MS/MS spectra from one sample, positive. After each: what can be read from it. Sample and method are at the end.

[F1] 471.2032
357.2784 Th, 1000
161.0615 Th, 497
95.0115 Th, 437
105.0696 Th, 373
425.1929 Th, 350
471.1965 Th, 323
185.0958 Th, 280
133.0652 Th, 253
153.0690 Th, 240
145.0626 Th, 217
Low-mass fragments fit 105.0696 C8H9+. Elutes at 3.4 min.

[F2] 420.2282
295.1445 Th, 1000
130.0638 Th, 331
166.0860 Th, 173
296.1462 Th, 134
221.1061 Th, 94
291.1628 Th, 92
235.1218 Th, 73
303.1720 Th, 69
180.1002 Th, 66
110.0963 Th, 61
Best ion formula, uncertain: C25H30N3O3+. A better scan would help confirm this. Elutes at 3.4 min.

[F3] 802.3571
362.1149 Th, 1000
802.3509 Th, 891 C43H52N3O12+ precursor
770.3307 Th, 789
363.1145 Th, 414 C29H15+
137.0617 Th, 359
207.1014 Th, 324 C12H15O3+
107.0841 Th, 270 C8H11+
771.3490 Th, 266
123.0798 Th, 230 C8H11O+
292.1137 Th, 230
Best ion formula, uncertain: C43H52N3O12+. A better scan would help confirm this. (p = 0.77). Elutes at 3.4 min.
Chance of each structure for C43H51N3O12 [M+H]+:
  0.15 COC1C=COC2(C)Oc3c(C)c(O)c4c(O)c(c5c(nc6cc(C)ccn65)c4c3C2=O)NC(=O)C(CO)=CC=CC(C)C(O)C(C)C(O)C(C)C(OC(C)=O)C1C
  0.06 COC1C=COC2(C)Oc3c(C)c(O)c4c(O)c(c5c(nc6cc(C)ccn65)c4c3C2=O)NC(=O)C(C)=CC=CC(C)C(O)C(CO)C(O)C(C)C(OC(C)=O)C1C
  0.03 COC1C=COC2(C)Oc3c(C)c(O)c4c(O)c(c(C=Nc5ccccn5)c(O)c4c3C2=O)NC(=O)C(C)=CC=CC(C)C(O)C(C)C(O)C(C)C(OC(C)=O)C1C
  0.03 COC1C=COC2(C)Oc3c(C)c(O)c4c(O)c(c5c(nc6cc(C)ccn65)c4c3C2=O)NC(=O)C2(C)OC2C=CC(C)C(O)C(C)C(O)C(C)C(OC(C)=O)C1C
  0.03 COC1C=COC2(C)Oc3c(C)c(O)c4c(O)c(c5c(nc6cc(C)ccn65)c4c3C2=O)NC(=O)C(C)=CC=CC(C)C(O)C(C)C(O)C(C)C(OC(=O)CO)C1C
  0.70 not listed

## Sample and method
Organism or sample type: Homo sapiens
MS platform: maXis
Study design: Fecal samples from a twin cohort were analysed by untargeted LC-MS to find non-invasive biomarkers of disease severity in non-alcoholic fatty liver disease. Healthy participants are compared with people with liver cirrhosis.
This injection: extract: methanol-water (1:1); method: reverse phase C18, ESI positive, maXis II; clinical group: liver cirrhosis; material: feces
Study: twin study
Tags: fecal, NAFLD, twins
Repository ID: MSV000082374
